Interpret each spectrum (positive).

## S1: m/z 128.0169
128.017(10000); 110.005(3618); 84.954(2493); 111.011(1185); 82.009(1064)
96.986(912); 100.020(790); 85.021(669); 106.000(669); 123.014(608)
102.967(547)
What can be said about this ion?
Likely formula C5H5NOS ([M+H]+, ion C5H6NOS+). It comes off at 0.2 min.

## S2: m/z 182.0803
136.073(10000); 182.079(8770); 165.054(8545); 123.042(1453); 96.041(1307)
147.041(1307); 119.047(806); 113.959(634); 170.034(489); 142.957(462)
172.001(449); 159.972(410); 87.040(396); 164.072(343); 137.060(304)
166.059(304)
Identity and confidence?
Likely formula C9H11NO3 ([M+H]+, ion C9H12NO3+). This scan alone may not settle the call. (p = 0.83). It comes off at 0.3 min.
Candidates for C9H11NO3 [M+H]+, with the chance of each: Tyrosine, NC(Cc1ccc(O)cc1)C(=O)O (0.31); other (0.69)
Fragment ions: 182.079: precursor; 165.054: C9H9O3+ loss of NH3; 136.073: C8H10NO+ loss of CH2O2; 123.042: C7H7O2+ loss of C2H5NO

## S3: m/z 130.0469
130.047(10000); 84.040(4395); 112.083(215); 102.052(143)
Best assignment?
Ion formula C3H9NNaO3+; adduct and structure open. This scan alone may not settle the call. (p = 0.92). It comes off at 0.3 min.
Fragment ions: 130.047: precursor; 84.040: C2H7NNaO+ loss of CH2O2

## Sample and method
Sample origin: Homo sapiens
Acquired on: maXis
Material: skin
Clinical group: healthy
Project: DrugMetabolism
MassIVE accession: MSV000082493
